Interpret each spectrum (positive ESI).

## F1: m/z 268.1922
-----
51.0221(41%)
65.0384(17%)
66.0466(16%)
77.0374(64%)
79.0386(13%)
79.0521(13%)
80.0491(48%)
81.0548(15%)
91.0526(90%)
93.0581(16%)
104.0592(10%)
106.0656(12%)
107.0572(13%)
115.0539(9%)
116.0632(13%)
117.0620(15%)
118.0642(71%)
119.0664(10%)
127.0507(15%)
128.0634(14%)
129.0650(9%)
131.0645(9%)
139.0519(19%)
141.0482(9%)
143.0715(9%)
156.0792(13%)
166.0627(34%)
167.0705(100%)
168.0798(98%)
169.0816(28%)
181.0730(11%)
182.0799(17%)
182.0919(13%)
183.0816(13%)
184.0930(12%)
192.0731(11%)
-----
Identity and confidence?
Fragments with one fitting formula: 106.0656 C7H8N+, 79.0386 C2H7O3+. No confident formula. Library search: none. Elutes at 2.0 min.

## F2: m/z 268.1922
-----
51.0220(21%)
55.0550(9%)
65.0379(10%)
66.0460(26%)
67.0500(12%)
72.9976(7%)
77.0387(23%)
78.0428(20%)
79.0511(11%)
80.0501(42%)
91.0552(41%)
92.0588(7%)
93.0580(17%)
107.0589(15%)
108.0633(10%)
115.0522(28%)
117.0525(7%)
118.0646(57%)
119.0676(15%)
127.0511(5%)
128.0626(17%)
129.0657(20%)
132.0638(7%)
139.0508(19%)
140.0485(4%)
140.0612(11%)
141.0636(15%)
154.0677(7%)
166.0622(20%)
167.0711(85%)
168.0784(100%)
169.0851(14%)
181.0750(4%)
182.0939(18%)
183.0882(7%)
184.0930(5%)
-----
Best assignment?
Fragments with one fitting formula: 80.0501 C5H6N+, 77.0387 C6H5+, 55.0550 C4H7+. Formula candidates: C15H26NO3+, score 0.22. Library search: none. Elutes at 2.0 min.

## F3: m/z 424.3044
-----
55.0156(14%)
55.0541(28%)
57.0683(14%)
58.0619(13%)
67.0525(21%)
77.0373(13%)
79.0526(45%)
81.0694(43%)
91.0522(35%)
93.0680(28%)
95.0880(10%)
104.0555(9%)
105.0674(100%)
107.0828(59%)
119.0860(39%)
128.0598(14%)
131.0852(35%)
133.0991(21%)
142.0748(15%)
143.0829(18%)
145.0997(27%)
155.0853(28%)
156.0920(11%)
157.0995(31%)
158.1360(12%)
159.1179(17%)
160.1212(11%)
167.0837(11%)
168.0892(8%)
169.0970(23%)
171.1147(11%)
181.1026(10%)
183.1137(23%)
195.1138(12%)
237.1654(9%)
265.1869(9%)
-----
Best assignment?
Composition C24H42NO5+; not identified further. Elutes at 2.0 min.
Peaks:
  55.0541: C4H7+
  57.0683: C4H9+
  67.0525: C5H7+
  77.0373: C6H5+
  79.0526: C6H7+
  81.0694: C6H9+
  93.0680: C7H9+
  119.0860: C9H11+
  131.0852: C10H11+
  145.0997: C11H13+
  155.0853: C12H11+
  157.0995: C12H13+
  159.1179: C12H15+
  167.0837: C13H11+
  171.1147: C13H15+

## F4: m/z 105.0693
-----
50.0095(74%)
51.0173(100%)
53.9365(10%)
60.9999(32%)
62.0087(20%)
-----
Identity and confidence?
Composition C8H9+; not identified further. Much of the strong signal is not assigned to this ion. Elutes at 2.0 min.

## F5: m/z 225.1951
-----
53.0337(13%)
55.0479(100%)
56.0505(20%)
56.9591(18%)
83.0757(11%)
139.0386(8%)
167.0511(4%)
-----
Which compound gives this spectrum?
Best ion formula, uncertain: C13H25N2O+. A better scan would help confirm this. Much of the strong signal is not assigned to this ion. Elutes at 2.1 min.

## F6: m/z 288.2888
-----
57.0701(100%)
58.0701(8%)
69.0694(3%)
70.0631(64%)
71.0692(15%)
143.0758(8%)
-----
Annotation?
Composition C17H38NO2+; not identified further. Class: Fatty Acyls. A better scan would help confirm this. Elutes at 2.1 min.
Peaks:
  57.0701: C4H9+
Chance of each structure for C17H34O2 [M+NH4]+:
  Isopropyl myristate, CCCCCCCCCCCCCC(=O)OC(C)C: 0.29
  hexyl undecanoate, CCCCCCCCCCC(=O)OCCCCCC: 0.08
  Ethyl pentadecanoate, CCCCCCCCCCCCCCC(=O)OCC: 0.04
  something else: 0.59

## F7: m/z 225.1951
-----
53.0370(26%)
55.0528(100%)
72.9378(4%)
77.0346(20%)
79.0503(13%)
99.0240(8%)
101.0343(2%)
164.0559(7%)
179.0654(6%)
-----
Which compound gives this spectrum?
Tentatively Dicyclohexylurea, O=C(NC1CCCCC1)NC1CCCCC1 or a related isomer (C13H24N2O, [M+H]+). Elutes at 2.1 min.
Peaks:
  53.0370: C4H5+
  55.0528: C4H7+
Chance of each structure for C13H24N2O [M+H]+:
  Dicyclohexylurea, O=C(NC1CCCCC1)NC1CCCCC1: 0.45
  something else: 0.55

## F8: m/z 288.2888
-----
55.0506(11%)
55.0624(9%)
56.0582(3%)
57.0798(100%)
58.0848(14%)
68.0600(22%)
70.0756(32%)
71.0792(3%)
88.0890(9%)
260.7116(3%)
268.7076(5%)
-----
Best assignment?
Best ion formula, uncertain: C17H38NO2+. A better scan would help confirm this. Much of the strong signal is not assigned to this ion. Elutes at 2.1 min.

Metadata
Species: Antarctic bacteria
Mass spectrometer: Agilent QTOF
Study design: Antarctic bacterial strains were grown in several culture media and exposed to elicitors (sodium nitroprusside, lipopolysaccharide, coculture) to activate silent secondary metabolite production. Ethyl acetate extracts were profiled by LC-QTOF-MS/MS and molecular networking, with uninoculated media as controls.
Sample metadata: medium: CGA
Dataset: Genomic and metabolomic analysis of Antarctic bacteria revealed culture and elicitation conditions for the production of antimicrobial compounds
Tags: Metabolome, Antarctic, Bacteria
